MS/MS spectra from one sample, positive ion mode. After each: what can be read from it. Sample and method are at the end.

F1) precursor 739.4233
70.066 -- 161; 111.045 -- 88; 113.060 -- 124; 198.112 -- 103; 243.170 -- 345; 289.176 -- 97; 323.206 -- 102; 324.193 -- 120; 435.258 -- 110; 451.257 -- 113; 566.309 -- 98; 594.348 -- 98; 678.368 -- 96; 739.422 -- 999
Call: Fragments with one fitting formula: 113.060 C6H9O2+, 111.045 C6H7O2+, 70.066 C4H8N+. Often a marker: 70.066 (proline immonium); isomers are possible. Retention 116 s.

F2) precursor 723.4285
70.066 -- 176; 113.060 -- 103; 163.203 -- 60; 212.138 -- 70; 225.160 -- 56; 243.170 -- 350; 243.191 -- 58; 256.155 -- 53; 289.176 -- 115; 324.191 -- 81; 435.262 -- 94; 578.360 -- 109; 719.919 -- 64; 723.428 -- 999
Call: Fragments with one fitting formula: 70.066 C4H8N+. Often a marker: 70.066 (proline immonium); isomers are possible. Retention 116 s.

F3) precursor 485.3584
102.092 -- 243 "C5H12NO+"; 113.060 -- 52 "C6H9O2+"; 184.169 -- 435 "C11H22NO+"; 202.107 -- 23 "C9H16NO4+"; 234.082 -- 21; 262.218 -- 26 "C17H28NO+"; 302.195 -- 55; 337.351 -- 46; 337.386 -- 33; 355.193 -- 23; 385.265 -- 28; 407.264 -- 25; 427.886 -- 27; 485.357 -- 999 "precursor"
Call: [M+H]+ of C26H48N2O6; best candidate, uncertain: CC1(C)CC(OC(=O)CCC(=O)OC2CC(C)(C)N(CCO)C(C)(C)C2)CC(C)(C)N1CCO. A better scan would help confirm this. Retention 116 s.
Candidates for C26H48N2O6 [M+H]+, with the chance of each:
- 0.60 CC1(C)CC(OC(=O)CCC(=O)OC2CC(C)(C)N(CCO)C(C)(C)C2)CC(C)(C)N1CCO
- 0.04 CCON1C(C)(C)CC(OC(=O)CCC(=O)OC2CC(C)(C)N(OCC)C(C)(C)C2)CC1(C)C
- 0.36 none of these

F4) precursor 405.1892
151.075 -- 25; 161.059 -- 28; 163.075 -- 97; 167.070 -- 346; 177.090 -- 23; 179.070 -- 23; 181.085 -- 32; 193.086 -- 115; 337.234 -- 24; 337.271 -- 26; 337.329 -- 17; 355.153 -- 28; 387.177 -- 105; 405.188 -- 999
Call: Tentative formulas, best first: C20H30NaO7+, score 0.43. Retention 257 s.

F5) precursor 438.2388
72.081 -- 32 "C4H10N+"; 78.923 -- 30; 147.044 -- 190 "C9H7O2+ coumaroyl acylium"; 204.101 -- 699 "C12H14NO2+ (*CCCNC(=O)C=Cc1ccc(O)cc1)"; 218.117 -- 69 "C13H16NO2+ (*CCCCNC(=O)C=Cc1ccc(O)cc1)"; 275.176 -- 85 "C16H23N2O2+"; 276.848 -- 31; 286.161 -- 40; 292.201 -- 272 "C16H26N3O2+"; 337.240 -- 72 "C23H31NO+•"; 337.278 -- 75; 421.214 -- 68 "C25H29N2O4+ loss of NH3"; 427.315 -- 39; 438.238 -- 999 "precursor"
Call: Likely Dicoumaroyl Spermidine, O=C(C=Cc1ccc(O)cc1)NCCCCNCCCNC(=O)C=Cc1ccc(O)cc1 (C25H31N3O4, [M+H]+). Retention 260 s.
Candidates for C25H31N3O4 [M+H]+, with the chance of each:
- 0.74 Dicoumaroyl Spermidine, O=C(C=Cc1ccc(O)cc1)NCCCCNCCCNC(=O)C=Cc1ccc(O)cc1
- 0.07 O=C1CC(c2ccc(O)cc2)NCCCN(C(=O)C=Cc2ccc(O)cc2)CCCCN1
- 0.19 none of these

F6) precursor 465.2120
161.059 -- 172 "C10H9O2+"; 167.070 -- 106 "C9H11O3+"; 175.075 -- 51 "C11H11O2+"; 181.085 -- 63; 189.091 -- 387 "C12H13O2+"; 207.101 -- 999 "C12H15O3+"; 337.272 -- 108; 337.313 -- 88; 349.833 -- 46; 361.162 -- 136; 400.824 -- 41; 416.146 -- 45
Call: Tentative composition C24H33O9+. Retention 261 s.
Candidates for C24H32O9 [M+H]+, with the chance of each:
- 0.13 COc1cc(C2Oc3c(OC)cc(CCCO)cc3C2CO)cc(OC)c1OC(CO)CO
- 0.87 none of these

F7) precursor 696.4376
87.045 -- 174 "C4H7O2+"; 89.060 -- 999 "C4H9O2+ (*CCOCCO)"; 112.040 -- 59; 133.086 -- 794 "C6H13O3+ (*CCOCCOCCO)"; 177.112 -- 241 "C8H17O4+ (*CCOCCOCCOCCO)"; 221.138 -- 74 "C10H21O5+ (*CCOCCOCCOCCOCCO)"; 305.983 -- 67; 334.689 -- 60; 337.274 -- 134 "C21H37O3+"; 337.317 -- 252; 372.034 -- 69; 462.237 -- 81; 497.304 -- 65
Call: Likely HO-PEG15-OH, OCCOCCOCCOCCOCCOCCOCCOCCOCCOCCOCCOCCOCCOCCOCCO (C30H62O16, [M+NH4]+). Likely class: Organooxygen compounds. Retention 267 s.
Candidates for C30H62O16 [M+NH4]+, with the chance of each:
- 0.86 HO-PEG15-OH, OCCOCCOCCOCCOCCOCCOCCOCCOCCOCCOCCOCCOCCOCCOCCO
- 0.14 none of these

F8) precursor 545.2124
91.054 -- 47 "C7H7+"; 119.085 -- 116 "C9H11+"; 121.065 -- 88 "C8H9O+"; 133.049 -- 78 "C5H9O4+"; 163.050 -- 61 "C8H7N2O2+"; 175.050 -- 999 "C9H7N2O2+"; 189.066 -- 42 "C10H9N2O2+"; 203.045 -- 79 "C10H7N2O3+"; 335.138 -- 289 "C20H19N2O3+"; 353.148 -- 697 "C20H21N2O4+"; 395.161 -- 53 "C22H23N2O5+"; 413.169 -- 171 "C22H25N2O6+"; 485.191 -- 220 "C25H29N2O8+ loss of C2H4O2"; 545.215 -- 55 "precursor"
Call: Likely formula C27H32N2O10 ([M+H]+, ion C27H33N2O10+). Retention 272 s.

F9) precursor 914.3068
107.049 -- 999 "C7H7O+"; 134.841 -- 33; 193.050 -- 146 "C10H9O4+"; 195.081 -- 35; 213.091 -- 163 "C14H13O2+"; 219.102 -- 33; 298.745 -- 42; 337.277 -- 85; 453.380 -- 37; 745.638 -- 69; 745.766 -- 47; 909.905 -- 39
Call: Tentative composition C44H52NO20+. Another ion of the same compound would help confirm this. Retention 275 s.

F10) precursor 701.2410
116.926 -- 42; 155.988 -- 59; 205.047 -- 999 "C9H10NaO4+"; 229.763 -- 42; 233.807 -- 49; 263.089 -- 140 "C12H16NaO5+"; 422.385 -- 55; 436.027 -- 54; 445.064 -- 59 "C17H17O14+"; 456.386 -- 51; 476.164 -- 188 "C22H29NaO10+•"; 477.169 -- 72; 530.197 -- 51; 701.239 -- 379 "precursor"
Call: Tentative composition C33H42NaO15+. Retention 293 s.

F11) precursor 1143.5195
343.063 -- 43 "C12H16NaO10+"; 365.105 -- 999 "C12H22NaO11+"; 685.178 -- 965 "C24H38NaO21+"; 1143.518 -- 856 "precursor"
Call: Tentatively Saponarioside G, CC1(C)CCC2(C(=O)OC3OC(COC4OC(CO)C(O)C(O)C4O)C(O)C(OC4OC(CO)C(O)C(O)C4O)C3O)C(O)CC3(C)C(=CCC4C5(C)CCC(OC6OCC(O)C(O)C6O)C(C)(C(=O)O)C5CCC43C)C2C1 or a related isomer (C53H84O25, [M+Na]+). Retention 295 s.
Candidates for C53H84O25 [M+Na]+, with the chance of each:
- 0.06 Saponarioside G, CC1(C)CCC2(C(=O)OC3OC(COC4OC(CO)C(O)C(O)C4O)C(O)C(OC4OC(CO)C(O)C(O)C4O)C3O)C(O)CC3(C)C(=CCC4C5(C)CCC(OC6OCC(O)C(O)C6O)C(C)(C(=O)O)C5CCC43C)C2C1
- 0.03 CC1(CO)CCC2(C(=O)OC3OC(COC4OCC(O)C(O)C4O)C(O)C(OC4OC(CO)C(O)C(O)C4O)C3O)CCC3(C)C(=CCC4C5(C)CCC(OC6OC(CO)C(O)C(O)C6O)C(C)(C(=O)O)C5CCC43C)C2C1
- 0.03 CC1OC(OC2C(OC(=O)C34CCC(C)(C)CC3C3=CCC5C6(C)CC(O)C(OC7OC(CO)C(O)C(OC8OC(CO)C(O)C(O)C8O)C7O)C(C)(C(=O)O)C6CCC5(C)C3(C)CC4O)OCC(O)C2O)C(O)C(O)C1O
- 0.88 none of these

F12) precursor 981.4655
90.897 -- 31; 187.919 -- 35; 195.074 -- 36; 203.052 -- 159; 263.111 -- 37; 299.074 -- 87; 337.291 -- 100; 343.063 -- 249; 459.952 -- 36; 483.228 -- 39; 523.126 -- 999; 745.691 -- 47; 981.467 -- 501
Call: Likely formula C47H74O20 ([M+Na]+, ion C47H74NaO20+). Some main peaks are unassigned, so the spectrum may be mixed. Retention 303 s.

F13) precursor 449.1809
161.060 -- 187 "C10H9O2+"; 167.070 -- 240 "C9H11O3+"; 203.070 -- 153 "C12H11O3+"; 205.085 -- 156 "C12H13O3+"; 283.096 -- 171 "C17H15O4+"; 295.096 -- 89; 315.122 -- 483 "C18H19O5+"; 325.106 -- 292; 337.223 -- 145; 337.261 -- 127; 357.132 -- 999 "C20H21O6+ loss of C3H8O3"; 359.148 -- 243 "C20H23O6+ loss of C3H6O3"; 374.134 -- 422; 375.143 -- 169 "C20H23O7+ loss of C3H6O2"
Call: Tentative composition C23H29O9+. Retention 304 s.

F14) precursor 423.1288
137.060 -- 124 "C8H9O2+"; 165.054 -- 297 "C9H9O3+"; 180.078 -- 120 "C10H12O3+•"; 181.049 -- 888 "C9H9O4+"; 193.049 -- 175 "C10H9O4+"; 197.044 -- 550 "C9H9O5+"; 197.081 -- 120 "C10H13O4+"; 207.064 -- 169 "C11H11O4+"; 208.072 -- 999 "C11H12O4+•"; 225.075 -- 390 "C11H13O5+"; 226.083 -- 741 "C11H14O5+•"; 337.268 -- 106; 337.304 -- 141; 337.357 -- 106
Call: Tentatively COc1cc(C(=O)C(CO)Oc2c(OC)cc(C(=O)O)cc2OC)cc(OC)c1O or a related isomer (C20H22O10, [M+H]+). Retention 307 s.
Candidates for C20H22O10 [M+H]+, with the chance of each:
- 0.45 COc1cc(C(=O)C(CO)Oc2c(OC)cc(C(=O)O)cc2OC)cc(OC)c1O
- 0.55 none of these

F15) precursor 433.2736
135.116 -- 82 "C10H15+"; 177.127 -- 62 "C12H17O+"; 265.158 -- 999 "C19H21O+"; 267.174 -- 90 "C19H23O+"; 283.168 -- 81 "C19H23O2+"; 291.173 -- 235; 305.189 -- 124 "C22H25O+"; 319.205 -- 98 "C23H27O+"; 323.198 -- 70; 363.194 -- 71 "C24H27O3+ loss of C5H10"; 391.226 -- 69 "C26H31O3+ loss of C3H6"; 415.260 -- 290; 430.190 -- 68; 433.273 -- 615 "precursor"
Call: Tentative composition C29H37O3+. May be an in-source fragment. Retention 308 s.

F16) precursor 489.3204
119.086 -- 51 "C9H11+"; 193.122 -- 62 "C12H17O2+"; 201.127 -- 120; 203.142 -- 88; 219.137 -- 207 "C14H19O2+"; 233.154 -- 47 "C15H21O2+"; 247.168 -- 67 "C16H23O2+"; 249.148 -- 84 "C15H21O3+"; 417.277 -- 81; 425.302 -- 52; 435.288 -- 286 "C29H39O3+ loss of 3 H2O"; 453.299 -- 394 "C29H41O4+ loss of 2 H2O"; 471.309 -- 487 "C29H43O5+ loss of H2O"; 489.320 -- 999 "precursor"
Call: Likely formula C29H44O6 ([M+H]+, ion C29H45O6+). Retention 310 s.

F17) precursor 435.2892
95.086 -- 34 "C7H11+"; 265.158 -- 102 "C19H21O+"; 307.204 -- 48; 321.220 -- 146 "C23H29O+"; 347.199 -- 51 "C24H27O2+ loss of C5H12O"; 349.214 -- 43; 365.208 -- 36; 373.253 -- 38 "C27H33O+ loss of C2H6O2"; 375.231 -- 105 "C26H31O2+ loss of C3H8O"; 389.285 -- 65 "C28H37O+ loss of CH2O2"; 393.239 -- 75; 399.267 -- 165 "C29H35O+ loss of 2 H2O"; 417.278 -- 554 "C29H37O2+ loss of H2O"; 435.289 -- 999 "precursor"
Call: Tentative composition C29H39O3+. Retention 310 s.

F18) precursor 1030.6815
201.126 -- 34; 203.142 -- 35; 219.137 -- 88 "C14H19O2+"; 247.169 -- 46 "C16H23O2+"; 325.215 -- 34; 343.227 -- 84 "C22H31O3+"; 399.267 -- 31; 407.293 -- 40 "C28H39O2+"; 417.279 -- 145 "C29H37O2+"; 425.305 -- 39; 435.289 -- 512 "C29H39O3+"; 453.299 -- 999 "C29H41O4+"; 471.310 -- 842 "C29H43O5+"; 489.318 -- 34
Call: Likely formula C29H46O7 ([2M+NH4]+, ion C58H96NO14+). Another ion of the same compound would help confirm this. Retention 310 s.

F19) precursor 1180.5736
85.029 -- 155 "C4H5O2+"; 91.039 -- 67 "C3H7O3+"; 97.029 -- 244 "C5H5O2+"; 127.039 -- 338 "C6H7O3+"; 141.018 -- 194 "C6H5O4+"; 145.049 -- 228 "C6H9O4+"; 159.029 -- 63 "C6H7O5+"; 163.060 -- 302 "C6H11O5+"; 187.060 -- 999 "C8H11O5+"; 205.070 -- 702 "C8H13O6+"; 321.083 -- 64 "C12H17O10+"; 363.091 -- 75 "C14H19O11+"; 423.324 -- 396 "C29H43O2+"; 441.334 -- 267
Call: Likely formula C55H86O26 ([M+NH4]+, ion C55H90NO26+). Retention 311 s.

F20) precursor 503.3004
135.117 -- 86 "C10H15+"; 177.127 -- 84 "C12H17O+"; 187.111 -- 133 "C13H15O+"; 201.127 -- 110 "C14H17O+"; 229.122 -- 244 "C15H17O2+"; 247.132 -- 321 "C15H19O3+"; 297.185 -- 192 "C20H25O2+"; 317.175 -- 124 "C19H25O4+"; 339.195 -- 82 "C22H27O3+"; 431.256 -- 124; 449.266 -- 249; 467.279 -- 568 "C29H39O5+ loss of 2 H2O"; 485.288 -- 999; 503.297 -- 121 "precursor"
Call: The ion is C29H43O7+. Retention 311 s.

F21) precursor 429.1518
93.984 -- 18; 125.002 -- 20; 127.832 -- 18; 204.075 -- 514 "C10H13NaO3+•"; 217.046 -- 20; 231.061 -- 42; 248.066 -- 22; 257.204 -- 23; 291.004 -- 25; 399.141 -- 183 "C20H24NaO7+ loss of CH2O"; 411.144 -- 49 "C21H24NaO7+ loss of H2O"; 429.151 -- 999 "precursor"
Call: [M+Na]+ of C21H26O8; best candidate, uncertain: COc1cc(CCCO)ccc1OC(CO)C(=O)c1cc(OC)c(O)c(OC)c1. Retention 312 s.
Candidates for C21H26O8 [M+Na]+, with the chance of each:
- 0.52 COc1cc(CCCO)ccc1OC(CO)C(=O)c1cc(OC)c(O)c(OC)c1
- 0.48 none of these

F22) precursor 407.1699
137.059 -- 207 "C8H9O2+"; 155.070 -- 123 "C8H11O3+"; 161.059 -- 170 "C10H9O2+"; 163.075 -- 999 "C10H11O2+"; 165.054 -- 230 "C9H9O3+"; 181.049 -- 737 "C9H9O4+"; 181.086 -- 576 "C10H13O3+"; 189.091 -- 215 "C12H13O2+"; 193.049 -- 267 "C10H9O4+"; 207.065 -- 225 "C11H11O4+"; 207.101 -- 136 "C12H15O3+"; 208.072 -- 623 "C11H12O4+•"; 225.075 -- 513 "C11H13O5+"; 226.083 -- 478 "C11H14O5+•"
Call: Tentatively COc1cc(CCCO)ccc1OC(CO)C(=O)c1cc(OC)c(O)c(OC)c1 or a related isomer (C21H26O8, [M+H]+). Retention 313 s.
Candidates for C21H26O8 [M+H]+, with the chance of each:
- 0.38 COc1cc(CCCO)ccc1OC(CO)C(=O)c1cc(OC)c(O)c(OC)c1
- 0.62 none of these

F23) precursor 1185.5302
85.929 -- 26; 365.105 -- 999 "C12H22NaO11+"; 385.073 -- 84 "C23H13O6+"; 432.191 -- 29; 557.533 -- 37; 659.756 -- 42; 727.188 -- 768 "C26H40NaO22+"; 1185.530 -- 813 "precursor"
Call: Likely formula C55H86O26 ([M+Na]+, ion C55H86NaO26+). Another ion of the same compound would help confirm this. Retention 314 s.

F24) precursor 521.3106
69.890 -- 35; 72.926 -- 43; 83.009 -- 47; 103.075 -- 44 "C5H11O2+"; 165.127 -- 74 "C11H17O+"; 216.773 -- 46; 425.265 -- 55; 443.279 -- 999 "C27H39O5+ loss of C2H6O3"; 457.293 -- 79; 467.277 -- 110; 485.288 -- 546 "C29H41O6+ loss of 2 H2O"
Call: Tentative composition C29H45O8+. Retention 315 s.

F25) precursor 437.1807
105.070 -- 21; 151.075 -- 39; 155.071 -- 21; 167.070 -- 57 "C9H11O3+"; 181.049 -- 102 "C9H9O4+"; 193.050 -- 21; 193.086 -- 427 "C11H13O3+"; 208.073 -- 52; 211.096 -- 999 "C11H15O4+"; 225.075 -- 29; 226.083 -- 27; 337.283 -- 29; 337.319 -- 28
Call: Likely formula C22H28O9 ([M+H]+, ion C22H29O9+). Retention 317 s.

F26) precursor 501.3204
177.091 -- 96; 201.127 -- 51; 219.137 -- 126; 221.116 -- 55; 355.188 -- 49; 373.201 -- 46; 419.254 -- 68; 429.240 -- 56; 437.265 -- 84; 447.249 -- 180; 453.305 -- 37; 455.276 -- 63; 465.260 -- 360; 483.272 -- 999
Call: The ion is C30H45O6+. A better scan would help confirm this. Some main peaks are unassigned, so the spectrum may be mixed. Retention 320 s.

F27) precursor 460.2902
107.086 -- 74 "C8H11+"; 125.096 -- 150 "C8H13O+"; 137.133 -- 98 "C10H17+"; 139.112 -- 117 "C9H15O+"; 141.091 -- 105 "C8H13O2+"; 147.117 -- 99 "C11H15+"; 165.127 -- 871 "C11H17O+"; 183.138 -- 999 "C11H19O2+"; 217.158 -- 121 "C15H21O+"; 234.086 -- 147; 235.090 -- 82; 235.169 -- 165 "C15H23O2+"; 327.180 -- 108 "C17H27O6+"; 460.288 -- 372 "precursor"
Call: Tentative composition C23H42NO8+. Another ion of the same compound would help confirm this. Retention 320 s.

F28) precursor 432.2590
95.086 -- 121 "C7H11+"; 107.086 -- 77 "C8H11+"; 125.096 -- 175 "C8H13O+"; 133.101 -- 132 "C10H13+"; 137.132 -- 113 "C10H17+"; 139.112 -- 126 "C9H15O+"; 141.091 -- 112 "C8H13O2+"; 147.117 -- 179 "C11H15+"; 165.127 -- 999 "C11H17O+"; 183.138 -- 852 "C11H19O2+"; 217.159 -- 93 "C15H21O+"; 235.169 -- 180 "C15H23O2+"; 337.278 -- 72; 337.313 -- 122
Call: Likely formula C21H34O8 ([M+NH4]+, ion C21H38NO8+). Likely class: Prenol lipids. A better scan would help confirm this. Retention 321 s.

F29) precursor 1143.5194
343.064 -- 61 "C12H16NaO10+"; 365.105 -- 999 "C12H22NaO11+"; 685.178 -- 899 "C24H38NaO21+"; 731.232 -- 21; 957.766 -- 21; 1075.698 -- 22; 1143.518 -- 849 "precursor"
Call: Tentatively Saponarioside G, CC1(C)CCC2(C(=O)OC3OC(COC4OC(CO)C(O)C(O)C4O)C(O)C(OC4OC(CO)C(O)C(O)C4O)C3O)C(O)CC3(C)C(=CCC4C5(C)CCC(OC6OCC(O)C(O)C6O)C(C)(C(=O)O)C5CCC43C)C2C1 or a related isomer (C53H84O25, [M+Na]+). Retention 329 s.
Candidates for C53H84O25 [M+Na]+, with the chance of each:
- 0.06 Saponarioside G, CC1(C)CCC2(C(=O)OC3OC(COC4OC(CO)C(O)C(O)C4O)C(O)C(OC4OC(CO)C(O)C(O)C4O)C3O)C(O)CC3(C)C(=CCC4C5(C)CCC(OC6OCC(O)C(O)C6O)C(C)(C(=O)O)C5CCC43C)C2C1
- 0.03 CC1(CO)CCC2(C(=O)OC3OC(COC4OCC(O)C(O)C4O)C(O)C(OC4OC(CO)C(O)C(O)C4O)C3O)CCC3(C)C(=CCC4C5(C)CCC(OC6OC(CO)C(O)C(O)C6O)C(C)(C(=O)O)C5CCC43C)C2C1
- 0.03 CC1OC(OC2C(OC(=O)C34CCC(C)(C)CC3C3=CCC5C6(C)CC(O)C(OC7OC(CO)C(O)C(OC8OC(CO)C(O)C(O)C8O)C7O)C(C)(C(=O)O)C6CCC5(C)C3(C)CC4O)OCC(O)C2O)C(O)C(O)C1O
- 0.88 none of these

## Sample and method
Organism: Camellia japonica
Mass spectrometer: Orbitrap Fusion
Study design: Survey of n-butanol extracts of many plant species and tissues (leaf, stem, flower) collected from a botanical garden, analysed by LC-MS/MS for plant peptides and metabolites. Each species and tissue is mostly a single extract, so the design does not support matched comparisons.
Material: stem
Setting: botanical garden, adult live plants
Data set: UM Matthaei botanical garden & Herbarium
